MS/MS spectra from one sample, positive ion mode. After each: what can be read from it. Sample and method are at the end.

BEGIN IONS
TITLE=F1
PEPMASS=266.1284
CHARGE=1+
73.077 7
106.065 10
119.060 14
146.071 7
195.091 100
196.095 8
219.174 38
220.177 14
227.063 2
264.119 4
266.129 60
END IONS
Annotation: Ion formula probably C16H16N3O+. Confidence 0.59. RT 63.2 min.
Fragment ions: 73.077: C3H9N2+ (C13H7NO lost) | 106.065: C7H8N+ (C9H8N2O lost) | 119.060: C7H7N2+ (C9H9NO lost) | 146.071: C8H8N3+ (C8H8O lost) | 195.091: C13H11N2+ (C3H5NO lost) | 266.129: C16H16N3O+ (precursor)
Ranked candidates for C16H15N3O [M+H]+: 37% 2-anilino-1-phenyl-4,5-dihydropyrimidin-6-one, O=C1CCN=C(Nc2ccccc2)N1c1ccccc1 | 63% other

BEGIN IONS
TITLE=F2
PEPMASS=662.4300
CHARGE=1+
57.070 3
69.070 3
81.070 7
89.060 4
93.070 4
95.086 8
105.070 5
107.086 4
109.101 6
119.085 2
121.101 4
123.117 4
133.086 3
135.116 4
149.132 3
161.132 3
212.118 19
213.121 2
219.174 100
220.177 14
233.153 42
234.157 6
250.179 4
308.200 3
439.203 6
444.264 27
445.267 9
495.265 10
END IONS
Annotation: Small ions: 109.101 C8H13+, 95.086 C7H11+, 81.070 C6H9+. No formula scored well. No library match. RT 63.3 min.

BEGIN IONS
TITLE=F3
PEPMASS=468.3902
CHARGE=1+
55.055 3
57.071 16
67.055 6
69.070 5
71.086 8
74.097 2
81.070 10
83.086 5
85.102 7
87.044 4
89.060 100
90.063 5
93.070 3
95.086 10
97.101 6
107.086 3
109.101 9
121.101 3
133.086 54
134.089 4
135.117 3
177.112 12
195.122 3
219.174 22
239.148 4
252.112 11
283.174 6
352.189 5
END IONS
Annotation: Likely formula C24H50O7 ([M+NH4]+, ion C24H54NO7+). Confidence 0.74. RT 63.3 min.
Fragment ions: 57.071: C4H9+ | 67.055: C5H7+ | 69.070: C5H9+ | 71.086: C5H11+ | 81.070: C6H9+ | 83.086: C6H11+ | 85.102: C6H13+ | 87.044: C4H7O2+ | 95.086: C7H11+ | 97.101: C7H13+ | 109.101: C8H13+ | 219.174: C15H23O+
Ranked candidates for C24H50O7 [M+NH4]+: 31% Hexaethylene glycol monododecyl ether, CCCCCCCCCCCCOCCOCCOCCOCCOCCOCCO | 69% other

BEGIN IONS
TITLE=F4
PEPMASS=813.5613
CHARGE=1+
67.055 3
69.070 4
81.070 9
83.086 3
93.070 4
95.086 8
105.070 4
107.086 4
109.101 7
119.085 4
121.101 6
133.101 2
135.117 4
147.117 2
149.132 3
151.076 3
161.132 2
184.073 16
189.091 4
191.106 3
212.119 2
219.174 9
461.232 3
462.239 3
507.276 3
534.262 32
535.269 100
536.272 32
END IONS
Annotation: Small ions: 121.101 C9H13+, 109.101 C8H13+, 95.086 C7H11+, 81.070 C6H9+. No formula scored well. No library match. RT 63.3 min.

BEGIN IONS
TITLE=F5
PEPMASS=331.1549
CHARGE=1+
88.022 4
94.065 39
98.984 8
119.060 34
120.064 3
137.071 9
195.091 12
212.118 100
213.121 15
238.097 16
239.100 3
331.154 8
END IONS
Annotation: Ion formula probably C20H19N4O+. Confidence 0.69. RT 63.3 min.
Fragment ions: 94.065: C6H8N+ | 119.060: C7H7N2+ | 137.071: C7H9N2O+ (C13H10N2 lost) | 195.091: C13H11N2+ (C7H8N2O lost) | 212.118: C13H14N3+ (C7H5NO lost) | 238.097: C14H12N3O+ (C6H7N lost) | 331.154: C20H19N4O+ (precursor)
Ranked candidates for C20H18N4O [M+H]+: 34% 1-(N,N'-diphenylcarbamimidoyl)-3-phenylurea, O=C(NC(=Nc1ccccc1)Nc1ccccc1)Nc1ccccc1 | 66% other

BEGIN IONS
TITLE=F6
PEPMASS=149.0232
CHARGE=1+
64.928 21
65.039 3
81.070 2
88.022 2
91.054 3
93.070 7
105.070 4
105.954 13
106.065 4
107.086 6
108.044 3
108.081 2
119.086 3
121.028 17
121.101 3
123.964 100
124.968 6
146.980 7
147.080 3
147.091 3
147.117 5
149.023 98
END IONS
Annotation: Ion formula probably C8H5O3+. Much of the strong signal is not assigned to this ion. RT 63.2 min.

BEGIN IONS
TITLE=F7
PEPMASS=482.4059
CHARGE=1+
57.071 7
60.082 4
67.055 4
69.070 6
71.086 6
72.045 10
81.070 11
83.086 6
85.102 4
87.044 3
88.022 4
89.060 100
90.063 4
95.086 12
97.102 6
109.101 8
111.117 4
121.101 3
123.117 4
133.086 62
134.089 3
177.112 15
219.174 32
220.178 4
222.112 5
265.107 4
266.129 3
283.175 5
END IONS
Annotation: Likely formula C25H52O7 ([M+NH4]+, ion C25H56NO7+). Confidence 0.87. RT 63.2 min.
Fragment ions: 57.071: C4H9+ | 69.070: C5H9+ | 71.086: C5H11+ | 81.070: C6H9+ | 83.086: C6H11+ | 85.102: C6H13+ | 95.086: C7H11+ | 97.102: C7H13+ | 109.101: C8H13+ | 123.117: C9H15+ | 219.174: C15H23O+ | 283.175: C12H27O7+ (C13H29N lost)
Ranked candidates for C25H52O7 [M+NH4]+: 21% CCCCCCCCCCCCCOCCOCCOCCOCCOCCOCCO | 12% CCCCCCCCCCCC(C)OCCOCCOCCOCCOCCOCCO (in silico) | 3% CC(C)CCCCCCCCCCOCCOCCOCCOCCOCCOCCO | 64% other

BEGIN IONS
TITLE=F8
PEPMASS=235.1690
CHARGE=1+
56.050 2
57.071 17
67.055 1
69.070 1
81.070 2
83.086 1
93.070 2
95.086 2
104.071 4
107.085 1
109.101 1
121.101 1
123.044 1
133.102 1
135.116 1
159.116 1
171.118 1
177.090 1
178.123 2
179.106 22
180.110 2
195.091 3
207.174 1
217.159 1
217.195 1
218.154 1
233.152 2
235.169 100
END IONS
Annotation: [M+H]+ of C15H22O2; a weak lead is 3,5-Ditert-butyl-4-hydroxybenzaldehyde, CC(C)(C)c1cc(C=O)cc(C(C)(C)C)c1O or something close to it. Confidence 0.53. RT 63.3 min.
Fragment ions: 57.071: C4H9+ (C11H14O2 lost) | 67.055: C5H7+ (C10H16O2 lost) | 69.070: C5H9+ (C10H14O2 lost) | 81.070: C6H9+ (C9H14O2 lost) | 83.086: C6H11+ (C9H12O2 lost) | 93.070: C7H9+ (C8H14O2 lost) | 95.086: C7H11+ (C8H12O2 lost) | 107.085: C8H11+ (C7H12O2 lost) | 109.101: C8H13+ (C7H10O2 lost) | 123.044: C7H7O2+ (C8H16 lost) | 133.102: C10H13+ (C5H10O2 lost) | 135.116: C10H15+ (C5H8O2 lost) | 159.116: C12H15+ (C3H8O2 lost) | 179.106: C11H15O2+ (C4H8 lost) | 207.174: C14H23O+ (CO lost) | 235.169: C15H23O2+ (precursor)
Ranked candidates for C15H22O2 [M+H]+: 40% 3,5-Ditert-butyl-4-hydroxybenzaldehyde, CC(C)(C)c1cc(C=O)cc(C(C)(C)C)c1O | 6% 3,5-Di-tert-butylsalicylaldehyde, CC(C)(C)c1cc(C=O)c(O)c(C(C)(C)C)c1 | 54% other

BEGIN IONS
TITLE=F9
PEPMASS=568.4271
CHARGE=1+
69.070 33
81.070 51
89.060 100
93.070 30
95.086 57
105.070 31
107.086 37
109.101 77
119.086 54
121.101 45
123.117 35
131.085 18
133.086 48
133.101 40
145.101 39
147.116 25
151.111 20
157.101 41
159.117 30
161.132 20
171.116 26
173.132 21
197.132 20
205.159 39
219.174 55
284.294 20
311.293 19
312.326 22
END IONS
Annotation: Small ions: 173.132 C13H17+, 159.117 C12H15+, 151.111 C10H15O+, 145.101 C11H13+, 133.101 C10H13+, 133.086 C6H13O3+, 131.085 C10H11+, 123.117 C9H15+, 121.101 C9H13+, 119.086 C9H11+, 109.101 C8H13+, 107.086 C8H11+, 105.070 C8H9+, 95.086 C7H11+, 93.070 C7H9+, 89.060 C4H9O2+, 81.070 C6H9+. Commonly read as 133.086 (polyethylene glycol unit), 89.060 (polyethylene glycol unit), though other structures fit. No formula scored well. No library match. RT 63.2 min.

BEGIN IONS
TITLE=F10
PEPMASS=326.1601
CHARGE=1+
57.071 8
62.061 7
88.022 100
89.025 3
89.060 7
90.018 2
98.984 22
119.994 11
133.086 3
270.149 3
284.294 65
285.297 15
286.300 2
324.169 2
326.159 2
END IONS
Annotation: Likely formula C17H27NOS2 ([M+H]+, ion C17H28NOS2+). Confidence 0.89. RT 63.2 min.
Fragment ions: 57.071: C4H9+ | 62.061: C2H8NO+ | 88.022: C3H6NS+ | 119.994: C3H6NS2+ | 326.159: C17H28NOS2+ (precursor)
Ranked candidates for C17H27NOS2 [M+H]+: 59% CN(C)C(=S)Sc1cc(C(C)(C)C)c(O)c(C(C)(C)C)c1 | 41% other

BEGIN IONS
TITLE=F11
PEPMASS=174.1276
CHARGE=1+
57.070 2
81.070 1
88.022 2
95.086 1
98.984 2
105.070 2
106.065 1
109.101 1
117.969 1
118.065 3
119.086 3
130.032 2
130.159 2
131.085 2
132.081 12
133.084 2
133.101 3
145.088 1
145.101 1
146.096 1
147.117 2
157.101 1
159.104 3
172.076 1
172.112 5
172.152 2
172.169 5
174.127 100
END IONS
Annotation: Likely formula C12H15N ([M+H]+, ion C12H16N+). Confidence 0.74. RT 63.2 min.
Fragment ions: 57.070: C4H9+ (C8H7N lost) | 81.070: C6H9+ (C6H7N lost) | 95.086: C7H11+ (C5H5N lost) | 105.070: C8H9+ (C4H7N lost) | 106.065: C7H8N+ (C5H8 lost) | 109.101: C8H13+ (C4H3N lost) | 118.065: C8H8N+ (C4H8 lost) | 119.086: C9H11+ (C3H5N lost) | 131.085: C10H11+ (C2H5N lost) | 132.081: C9H10N+ (C3H6 lost) | 133.101: C10H13+ (C2H3N lost) | 145.088: C10H11N+• | 145.101: C11H13+ (CH3N lost) | 146.096: C10H12N+ (C2H4 lost) | 147.117: C11H15+ (HCN lost) | 157.101: C12H13+ (NH3 lost) | 159.104: C11H13N+• | 174.127: C12H16N+ (precursor)

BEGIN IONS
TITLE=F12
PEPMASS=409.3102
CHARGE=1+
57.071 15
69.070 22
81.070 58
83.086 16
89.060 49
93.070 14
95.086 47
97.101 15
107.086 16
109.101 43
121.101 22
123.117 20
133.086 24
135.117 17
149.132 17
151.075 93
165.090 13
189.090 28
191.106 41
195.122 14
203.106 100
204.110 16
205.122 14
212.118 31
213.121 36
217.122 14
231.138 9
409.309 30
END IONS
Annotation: Small ions: 135.117 C10H15+, 133.086 C6H13O3+, 123.117 C9H15+, 121.101 C9H13+, 109.101 C8H13+, 107.086 C8H11+, 97.101 C7H13+, 95.086 C7H11+, 93.070 C7H9+, 89.060 C4H9O2+, 83.086 C6H11+, 81.070 C6H9+, 69.070 C5H9+. Commonly read as 133.086 (polyethylene glycol unit), 89.060 (polyethylene glycol unit), though other structures fit. No formula scored well. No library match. RT 63.2 min.

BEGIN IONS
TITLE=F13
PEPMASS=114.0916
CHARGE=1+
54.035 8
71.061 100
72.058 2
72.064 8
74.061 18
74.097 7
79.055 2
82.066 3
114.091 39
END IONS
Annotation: Likely formula C6H11NO ([M+H]+, ion C6H12NO+). Much of the strong signal is not assigned to this ion. RT 63.3 min.

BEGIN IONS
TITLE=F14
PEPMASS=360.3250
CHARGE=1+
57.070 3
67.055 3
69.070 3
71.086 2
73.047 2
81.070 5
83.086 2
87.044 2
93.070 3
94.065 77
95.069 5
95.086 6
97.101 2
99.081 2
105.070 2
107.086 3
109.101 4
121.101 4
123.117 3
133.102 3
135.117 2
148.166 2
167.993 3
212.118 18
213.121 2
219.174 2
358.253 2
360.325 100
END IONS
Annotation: Likely formula C24H41NO ([M+H]+, ion C24H42NO+). Confidence 0.84. RT 63.2 min.
Fragment ions: 81.070: C6H9+ | 94.065: C6H8N+ | 95.086: C7H11+ | 109.101: C8H13+ | 121.101: C9H13+ | 360.325: C24H42NO+ (precursor)
Ranked candidates for C24H41NO [M+H]+: 23% N-phenyloctadecanamide, CCCCCCCCCCCCCCCCCC(=O)Nc1ccccc1 | 77% other

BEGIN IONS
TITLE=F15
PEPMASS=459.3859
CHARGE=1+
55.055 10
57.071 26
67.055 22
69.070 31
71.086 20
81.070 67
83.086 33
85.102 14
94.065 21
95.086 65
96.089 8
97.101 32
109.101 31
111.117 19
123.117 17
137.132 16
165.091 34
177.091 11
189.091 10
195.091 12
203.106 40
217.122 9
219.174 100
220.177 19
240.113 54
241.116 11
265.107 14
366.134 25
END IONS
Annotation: Small ions: 137.132 C10H17+, 123.117 C9H15+, 111.117 C8H15+, 109.101 C8H13+, 97.101 C7H13+, 95.086 C7H11+, 94.065 C6H8N+, 85.102 C6H13+, 83.086 C6H11+, 81.070 C6H9+, 71.086 C5H11+. No formula scored well. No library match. RT 63.3 min.

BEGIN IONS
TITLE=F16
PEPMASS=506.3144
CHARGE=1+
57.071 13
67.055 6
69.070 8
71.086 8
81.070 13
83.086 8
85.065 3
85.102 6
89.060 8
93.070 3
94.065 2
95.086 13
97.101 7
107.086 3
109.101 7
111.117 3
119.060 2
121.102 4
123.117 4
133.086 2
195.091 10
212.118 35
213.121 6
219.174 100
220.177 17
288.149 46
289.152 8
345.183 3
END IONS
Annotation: Small ions: 109.101 C8H13+, 97.101 C7H13+, 95.086 C7H11+, 89.060 C4H9O2+, 85.102 C6H13+, 83.086 C6H11+, 81.070 C6H9+, 71.086 C5H11+. No formula scored well. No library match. RT 63.3 min.

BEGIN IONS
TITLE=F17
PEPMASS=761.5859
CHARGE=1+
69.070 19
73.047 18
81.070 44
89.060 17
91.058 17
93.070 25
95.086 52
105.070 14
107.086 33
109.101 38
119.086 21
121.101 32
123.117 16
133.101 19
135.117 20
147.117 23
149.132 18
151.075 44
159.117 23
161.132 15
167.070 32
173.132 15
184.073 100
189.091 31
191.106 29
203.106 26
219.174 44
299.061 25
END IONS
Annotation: Small ions: 173.132 C13H17+, 159.117 C12H15+, 149.132 C11H17+, 147.117 C11H15+, 135.117 C10H15+, 133.101 C10H13+, 123.117 C9H15+, 121.101 C9H13+, 119.086 C9H11+, 109.101 C8H13+, 107.086 C8H11+, 105.070 C8H9+, 95.086 C7H11+, 93.070 C7H9+, 89.060 C4H9O2+, 81.070 C6H9+, 69.070 C5H9+. Commonly read as 89.060 (polyethylene glycol unit), though other structures fit. No formula scored well. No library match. RT 63.3 min.

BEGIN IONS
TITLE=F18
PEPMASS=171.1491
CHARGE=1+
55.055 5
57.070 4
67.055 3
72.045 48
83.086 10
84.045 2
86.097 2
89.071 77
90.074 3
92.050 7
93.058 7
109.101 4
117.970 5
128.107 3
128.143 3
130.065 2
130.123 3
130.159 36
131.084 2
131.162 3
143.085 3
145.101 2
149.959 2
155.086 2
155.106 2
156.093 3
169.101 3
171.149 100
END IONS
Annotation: Tentatively 3-Cyclohexyl-1,1-dimethylurea, CN(C)C(=O)NC1CCCCC1 (C9H18N2O, [M+H]+). Confidence 0.52. RT 63.3 min.
Fragment ions: 55.055: C4H7+ (C5H12N2O lost) | 57.070: C4H9+ (C5H10N2O lost) | 72.045: C3H6NO+ (C6H13N lost) | 83.086: C6H11+ (C3H8N2O lost) | 89.071: C3H9N2O+ (C6H10 lost) | 92.050: C6H6N+ (C3H13NO lost) | 109.101: C8H13+ (CH6N2O lost) | 171.149: C9H19N2O+ (precursor)
Ranked candidates for C9H18N2O [M+H]+: 52% 3-Cyclohexyl-1,1-dimethylurea, CN(C)C(=O)NC1CCCCC1 | 48% other

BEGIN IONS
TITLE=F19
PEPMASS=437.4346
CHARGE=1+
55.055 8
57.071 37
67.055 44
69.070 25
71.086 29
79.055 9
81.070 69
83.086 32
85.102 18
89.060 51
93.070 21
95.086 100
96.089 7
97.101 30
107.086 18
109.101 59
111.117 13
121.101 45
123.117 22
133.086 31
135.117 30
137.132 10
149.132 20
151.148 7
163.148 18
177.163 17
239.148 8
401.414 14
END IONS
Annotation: Precursor loses 2 H2O to 401.414. Small ions: 163.148 C12H19+, 149.132 C11H17+, 137.132 C10H17+, 135.117 C10H15+, 133.086 C6H13O3+, 123.117 C9H15+, 121.101 C9H13+, 111.117 C8H15+, 109.101 C8H13+, 107.086 C8H11+, 97.101 C7H13+, 95.086 C7H11+, 93.070 C7H9+, 89.060 C4H9O2+, 85.102 C6H13+, 83.086 C6H11+, 81.070 C6H9+, 79.055 C6H7+, 71.086 C5H11+, 69.070 C5H9+. Commonly read as 133.086 (polyethylene glycol unit), 89.060 (polyethylene glycol unit), though other structures fit. No formula scored well. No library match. RT 63.2 min.

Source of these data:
Sample origin: Nelumbo nucifera
Acquired on: Q Exactive
Study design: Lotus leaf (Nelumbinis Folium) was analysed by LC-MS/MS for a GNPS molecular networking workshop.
Method: Q Exactive
Material: leaf
Title: Workshop molecular network
